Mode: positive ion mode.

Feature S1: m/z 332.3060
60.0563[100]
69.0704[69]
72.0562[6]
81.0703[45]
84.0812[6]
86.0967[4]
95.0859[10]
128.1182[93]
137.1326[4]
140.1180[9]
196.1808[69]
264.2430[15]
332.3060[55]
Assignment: Fragments with one fitting formula: 140.1180 C7H14N3+, 128.1182 C6H14N3+, 95.0859 C7H11+, 84.0812 C5H10N+, 81.0703 C6H9+, 69.0704 C5H9+. Eluted at 314 s.

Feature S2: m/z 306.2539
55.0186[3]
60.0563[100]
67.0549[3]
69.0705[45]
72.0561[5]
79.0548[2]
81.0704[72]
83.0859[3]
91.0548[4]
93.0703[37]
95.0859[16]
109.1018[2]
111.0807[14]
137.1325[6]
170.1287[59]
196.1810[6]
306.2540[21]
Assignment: Fragments with one fitting formula: 170.1287 C8H16N3O+, 137.1325 C10H17+, 111.0807 C7H11O+, 95.0859 C7H11+, 93.0703 C7H9+, 81.0704 C6H9+, 69.0705 C5H9+. Eluted at 323 s.

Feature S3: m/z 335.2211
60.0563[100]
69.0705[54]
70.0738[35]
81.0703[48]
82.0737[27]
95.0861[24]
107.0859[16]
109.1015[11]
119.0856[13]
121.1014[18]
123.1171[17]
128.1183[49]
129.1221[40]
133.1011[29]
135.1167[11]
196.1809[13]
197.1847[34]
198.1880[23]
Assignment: Fragments with one fitting formula: 128.1183 C6H14N3+, 119.0856 C9H11+, 109.1015 C8H13+, 107.0859 C8H11+, 95.0861 C7H11+, 81.0703 C6H9+, 69.0705 C5H9+. Eluted at 313 s.

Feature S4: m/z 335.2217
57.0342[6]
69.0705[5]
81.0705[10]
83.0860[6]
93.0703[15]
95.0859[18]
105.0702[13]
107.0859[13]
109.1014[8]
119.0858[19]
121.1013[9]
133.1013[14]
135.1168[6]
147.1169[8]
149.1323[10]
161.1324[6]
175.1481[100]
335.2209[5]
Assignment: Fragments with one fitting formula: 161.1324 C12H17+, 149.1323 C11H17+, 119.0858 C9H11+, 109.1014 C8H13+, 107.0859 C8H11+, 105.0702 C8H9+, 95.0859 C7H11+, 93.0703 C7H9+, 83.0860 C6H11+, 81.0705 C6H9+, 69.0705 C5H9+, 57.0342 C3H5O+. Eluted at 318 s.

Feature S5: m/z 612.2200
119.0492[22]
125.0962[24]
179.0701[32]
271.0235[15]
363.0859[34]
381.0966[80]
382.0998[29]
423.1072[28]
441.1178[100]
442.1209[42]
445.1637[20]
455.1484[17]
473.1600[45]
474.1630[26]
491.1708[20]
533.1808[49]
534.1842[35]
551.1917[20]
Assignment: No annotation. Eluted at 318 s.

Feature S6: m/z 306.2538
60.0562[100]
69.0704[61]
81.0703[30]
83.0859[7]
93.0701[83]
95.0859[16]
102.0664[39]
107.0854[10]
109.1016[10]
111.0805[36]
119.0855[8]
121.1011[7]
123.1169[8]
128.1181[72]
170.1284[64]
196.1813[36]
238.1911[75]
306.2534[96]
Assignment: Fragments with one fitting formula: 170.1284 C8H16N3O+, 128.1181 C6H14N3+, 119.0855 C9H11+, 109.1016 C8H13+, 107.0854 C8H11+, 95.0859 C7H11+, 93.0701 C7H9+, 83.0859 C6H11+, 81.0703 C6H9+, 69.0704 C5H9+. Eluted at 315 s.

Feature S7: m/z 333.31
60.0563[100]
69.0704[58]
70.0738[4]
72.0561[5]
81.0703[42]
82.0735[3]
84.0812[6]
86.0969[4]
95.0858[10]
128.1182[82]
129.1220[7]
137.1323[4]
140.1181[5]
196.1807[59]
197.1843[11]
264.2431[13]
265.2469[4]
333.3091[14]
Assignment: Fragments with one fitting formula: 128.1182 C6H14N3+, 95.0858 C7H11+, 84.0812 C5H10N+, 81.0703 C6H9+, 69.0704 C5H9+. Eluted at 314 s.

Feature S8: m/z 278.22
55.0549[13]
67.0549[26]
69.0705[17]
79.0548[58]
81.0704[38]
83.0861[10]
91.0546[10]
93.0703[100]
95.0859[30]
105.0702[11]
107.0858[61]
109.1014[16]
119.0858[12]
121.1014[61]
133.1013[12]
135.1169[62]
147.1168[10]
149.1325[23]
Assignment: Ion formula C18H29O2+; adduct and structure open. Class: Fatty Acyls. What was isolated is the M+1 isotope of that ion. Eluted at 321 s.

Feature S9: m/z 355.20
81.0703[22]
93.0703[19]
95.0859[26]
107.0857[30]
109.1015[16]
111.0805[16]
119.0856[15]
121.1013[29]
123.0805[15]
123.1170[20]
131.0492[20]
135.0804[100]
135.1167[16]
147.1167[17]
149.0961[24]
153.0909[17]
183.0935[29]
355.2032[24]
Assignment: Fragments with one fitting formula: 119.0856 C9H11+, 109.1015 C8H13+, 107.0857 C8H11+, 95.0859 C7H11+, 93.0703 C7H9+, 81.0703 C6H9+. Eluted at 314 s.

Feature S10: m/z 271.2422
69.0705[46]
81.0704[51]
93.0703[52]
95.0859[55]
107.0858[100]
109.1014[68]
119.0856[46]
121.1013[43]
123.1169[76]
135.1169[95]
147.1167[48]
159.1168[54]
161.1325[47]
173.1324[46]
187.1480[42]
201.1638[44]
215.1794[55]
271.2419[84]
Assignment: Fragments with one fitting formula: 173.1324 C13H17+, 161.1325 C12H17+, 159.1168 C12H15+, 119.0856 C9H11+, 109.1014 C8H13+, 107.0858 C8H11+, 95.0859 C7H11+, 93.0703 C7H9+, 81.0704 C6H9+, 69.0705 C5H9+. Eluted at 321 s.

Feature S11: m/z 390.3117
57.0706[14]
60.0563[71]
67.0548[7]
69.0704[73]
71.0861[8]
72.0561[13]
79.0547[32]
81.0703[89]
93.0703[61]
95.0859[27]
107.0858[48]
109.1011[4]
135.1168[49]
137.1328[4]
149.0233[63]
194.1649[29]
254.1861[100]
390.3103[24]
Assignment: Fragments with one fitting formula: 107.0858 C8H11+, 95.0859 C7H11+, 93.0703 C7H9+, 81.0703 C6H9+, 79.0547 C6H7+, 71.0861 C5H11+, 69.0704 C5H9+, 67.0548 C5H7+, 57.0706 C4H9+. Eluted at 313 s.

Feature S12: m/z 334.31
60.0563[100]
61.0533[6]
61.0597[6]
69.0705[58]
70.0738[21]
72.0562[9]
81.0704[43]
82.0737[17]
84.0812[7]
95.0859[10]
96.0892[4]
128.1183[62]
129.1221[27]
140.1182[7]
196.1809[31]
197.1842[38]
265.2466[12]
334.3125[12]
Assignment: Fragments with one fitting formula: 95.0859 C7H11+, 84.0812 C5H10N+, 81.0704 C6H9+, 69.0705 C5H9+. Eluted at 311 s.

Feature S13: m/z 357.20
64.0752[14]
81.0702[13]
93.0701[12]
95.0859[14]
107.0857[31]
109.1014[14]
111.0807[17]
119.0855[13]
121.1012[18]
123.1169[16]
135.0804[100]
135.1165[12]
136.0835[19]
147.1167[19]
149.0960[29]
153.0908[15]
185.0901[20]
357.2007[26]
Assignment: Fragments with one fitting formula: 119.0855 C9H11+, 111.0807 C7H11O+, 109.1014 C8H13+, 107.0857 C8H11+, 95.0859 C7H11+, 93.0701 C7H9+, 81.0702 C6H9+. Eluted at 311 s.

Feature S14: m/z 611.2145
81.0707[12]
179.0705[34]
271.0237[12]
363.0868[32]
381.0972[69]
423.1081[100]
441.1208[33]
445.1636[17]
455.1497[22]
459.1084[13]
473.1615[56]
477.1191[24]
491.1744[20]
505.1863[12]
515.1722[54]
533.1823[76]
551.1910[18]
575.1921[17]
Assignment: Fragments with one fitting formula: 81.0707 C6H9+. Eluted at 324 s.

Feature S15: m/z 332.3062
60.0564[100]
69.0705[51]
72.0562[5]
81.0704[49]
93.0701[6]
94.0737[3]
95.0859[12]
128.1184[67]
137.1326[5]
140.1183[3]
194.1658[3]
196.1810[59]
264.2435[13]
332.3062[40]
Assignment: Fragments with one fitting formula: 137.1326 C10H17+, 95.0859 C7H11+, 93.0701 C7H9+, 81.0704 C6H9+, 69.0705 C5H9+. Eluted at 317 s.

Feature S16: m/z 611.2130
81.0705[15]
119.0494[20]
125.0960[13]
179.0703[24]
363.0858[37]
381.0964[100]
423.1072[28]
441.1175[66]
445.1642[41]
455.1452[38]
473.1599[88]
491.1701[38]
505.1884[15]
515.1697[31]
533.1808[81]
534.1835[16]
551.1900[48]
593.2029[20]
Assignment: Fragments with one fitting formula: 81.0705 C6H9+. Eluted at 321 s.

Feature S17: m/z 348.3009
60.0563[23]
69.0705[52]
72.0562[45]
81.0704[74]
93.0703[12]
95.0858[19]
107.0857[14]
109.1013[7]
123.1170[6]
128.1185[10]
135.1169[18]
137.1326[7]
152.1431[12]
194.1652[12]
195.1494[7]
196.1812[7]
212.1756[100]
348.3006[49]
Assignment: Fragments with one fitting formula: 152.1431 C10H18N+, 137.1326 C10H17+, 109.1013 C8H13+, 107.0857 C8H11+, 95.0858 C7H11+, 93.0703 C7H9+, 81.0704 C6H9+, 69.0705 C5H9+. Eluted at 312 s.

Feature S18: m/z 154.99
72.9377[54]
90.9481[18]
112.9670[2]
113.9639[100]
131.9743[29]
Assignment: Reads as inorganic or metal-containing ion. Eluted at 312 s.

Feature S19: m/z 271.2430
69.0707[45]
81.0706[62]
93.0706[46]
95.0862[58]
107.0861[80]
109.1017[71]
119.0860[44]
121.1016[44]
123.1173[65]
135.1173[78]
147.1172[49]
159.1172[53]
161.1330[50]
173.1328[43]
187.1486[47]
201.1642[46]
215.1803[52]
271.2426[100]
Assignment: Fragments with one fitting formula: 173.1328 C13H17+, 161.1330 C12H17+, 159.1172 C12H15+, 119.0860 C9H11+, 109.1017 C8H13+, 107.0861 C8H11+, 95.0862 C7H11+, 93.0706 C7H9+, 81.0706 C6H9+, 69.0707 C5H9+. Eluted at 324 s.

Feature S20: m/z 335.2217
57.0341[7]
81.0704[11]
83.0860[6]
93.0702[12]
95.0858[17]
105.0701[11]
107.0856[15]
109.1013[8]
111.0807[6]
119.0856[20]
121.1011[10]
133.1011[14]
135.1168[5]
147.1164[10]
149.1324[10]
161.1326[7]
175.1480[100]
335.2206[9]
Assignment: Fragments with one fitting formula: 161.1326 C12H17+, 149.1324 C11H17+, 119.0856 C9H11+, 111.0807 C7H11O+, 109.1013 C8H13+, 107.0856 C8H11+, 105.0701 C8H9+, 95.0858 C7H11+, 93.0702 C7H9+, 83.0860 C6H11+, 81.0704 C6H9+, 57.0341 C3H5O+. Eluted at 321 s.

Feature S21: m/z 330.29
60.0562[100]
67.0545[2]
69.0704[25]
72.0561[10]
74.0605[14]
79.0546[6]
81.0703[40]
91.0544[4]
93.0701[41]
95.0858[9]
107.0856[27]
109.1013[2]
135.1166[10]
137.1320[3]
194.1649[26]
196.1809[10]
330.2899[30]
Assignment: Fragments with one fitting formula: 107.0856 C8H11+, 95.0858 C7H11+, 93.0701 C7H9+, 81.0703 C6H9+, 79.0546 C6H7+, 74.0605 C3H8NO+, 69.0704 C5H9+. Eluted at 315 s.

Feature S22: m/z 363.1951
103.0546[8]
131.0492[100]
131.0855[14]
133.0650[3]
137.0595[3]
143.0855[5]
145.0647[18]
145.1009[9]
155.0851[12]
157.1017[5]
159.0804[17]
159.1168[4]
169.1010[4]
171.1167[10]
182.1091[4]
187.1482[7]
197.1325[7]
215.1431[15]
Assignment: Fragments with one fitting formula: 171.1167 C13H15+, 157.1017 C12H13+, 155.0851 C12H11+, 145.1009 C11H13+, 143.0855 C11H11+, 131.0855 C10H11+, 103.0546 C8H7+. Eluted at 319 s.

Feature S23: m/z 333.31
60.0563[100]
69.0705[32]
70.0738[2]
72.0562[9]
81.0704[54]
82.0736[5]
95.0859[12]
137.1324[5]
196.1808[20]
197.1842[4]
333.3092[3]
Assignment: Fragments with one fitting formula: 95.0859 C7H11+, 81.0704 C6H9+, 69.0705 C5H9+. Eluted at 323 s.

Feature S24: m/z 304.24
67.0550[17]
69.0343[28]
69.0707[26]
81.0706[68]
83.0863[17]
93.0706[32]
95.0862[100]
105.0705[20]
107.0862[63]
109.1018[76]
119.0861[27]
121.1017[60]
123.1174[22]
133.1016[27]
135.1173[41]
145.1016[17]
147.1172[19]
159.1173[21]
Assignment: Fragments with one fitting formula: 159.1173 C12H15+, 145.1016 C11H13+, 119.0861 C9H11+, 109.1018 C8H13+, 107.0862 C8H11+, 105.0705 C8H9+, 95.0862 C7H11+, 93.0706 C7H9+, 83.0863 C6H11+, 81.0706 C6H9+, 69.0707 C5H9+, 69.0343 C4H5O+, 67.0550 C5H7+. Eluted at 324 s.

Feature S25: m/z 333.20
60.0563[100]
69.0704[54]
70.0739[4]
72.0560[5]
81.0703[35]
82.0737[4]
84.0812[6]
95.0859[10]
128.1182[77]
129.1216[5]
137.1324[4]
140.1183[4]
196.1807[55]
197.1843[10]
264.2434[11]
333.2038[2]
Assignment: Fragments with one fitting formula: 128.1182 C6H14N3+, 95.0859 C7H11+, 84.0812 C5H10N+, 81.0703 C6H9+, 69.0704 C5H9+. Eluted at 314 s.

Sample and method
Source: Euphorbiaceae
Instrument: Q-Exactive Plus
Preparation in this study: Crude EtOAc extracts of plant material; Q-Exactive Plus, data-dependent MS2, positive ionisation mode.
Material: plant crude extract
Setting: New Caledonia
Extract: ethyl acetate
Method: Q-Exactive Plus, ddMS2, positive mode
Title: New Caledonian Euphorbiaceae part1
Repository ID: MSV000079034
